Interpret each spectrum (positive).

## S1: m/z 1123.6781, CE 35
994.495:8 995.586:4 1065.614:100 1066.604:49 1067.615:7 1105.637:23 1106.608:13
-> Tentatively Aureobasidin A, CCC(C)C1NC(=O)C2CCCN2C(=O)C(Cc2ccccc2)N(C)C(=O)C(Cc2ccccc2)NC(=O)C(C(C)C)N(C)C(=O)C(C(C)CC)OC(=O)C(C(C)(C)O)N(C)C(=O)C(CC(C)C)NC(=O)C(C(C)C)N(C)C1=O or a related isomer (C60H92N8O11, [M+Na]+). This scan alone may not settle the call. Estimated probability 0.67. Observed at 2937 s.
Fragment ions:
  1067.615: C56H84N8NaO11+ loss of C4H8
Candidates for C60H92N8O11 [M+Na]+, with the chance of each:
  Aureobasidin A, CCC(C)C1NC(=O)C2CCCN2C(=O)C(Cc2ccccc2)N(C)C(=O)C(Cc2ccccc2)NC(=O)C(C(C)C)N(C)C(=O)C(C(C)CC)OC(=O)C(C(C)(C)O)N(C)C(=O)C(CC(C)C)NC(=O)C(C(C)C)N(C)C1=O 0.14
  something else 0.86

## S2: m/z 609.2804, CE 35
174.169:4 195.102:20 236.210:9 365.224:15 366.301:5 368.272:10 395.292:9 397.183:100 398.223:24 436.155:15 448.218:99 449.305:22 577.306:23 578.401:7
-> [M+H]+ of C33H40N2O9; best candidate, uncertain: Reserpine, COC(=O)C1C2CC3c4[nH]c5cc(OC)ccc5c4CCN3CC2CC(OC(=O)c2cc(OC)c(OC)c(OC)c2)C1OC. This scan alone may not settle the call. Estimated probability 0.51. Observed at 2939 s.
Fragment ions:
  195.102: C11H15O3+
  449.305: C30H41O3+
Candidates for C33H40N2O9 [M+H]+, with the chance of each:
  Reserpine, COC(=O)C1C2CC3c4[nH]c5cc(OC)ccc5c4CCN3CC2CC(OC(=O)c2cc(OC)c(OC)c(OC)c2)C1OC 0.51
  Methoserpidine, COC(=O)C1C2CC3c4[nH]c5ccc(OC)cc5c4CCN3CC2CC(OC(=O)c2cc(OC)c(OC)c(OC)c2)C1OC 0.09
  something else 0.40

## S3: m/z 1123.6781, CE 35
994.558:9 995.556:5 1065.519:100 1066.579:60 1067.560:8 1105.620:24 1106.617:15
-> Best ion formula, uncertain: C60H92N8NaO11+. This scan alone may not settle the call. Some main peaks are unassigned, so the spectrum may be mixed. Observed at 2939 s.

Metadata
Species named by the depositors: Cucurbita maxima
Mass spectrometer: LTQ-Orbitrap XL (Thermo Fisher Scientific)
Sample metadata: isolate: KDRI2022_SE67_CM0001; tissue: fruit; organism: Cucurbita maxima; treatment: boiled
Title: LC-MS analysis of boiled squash
Repository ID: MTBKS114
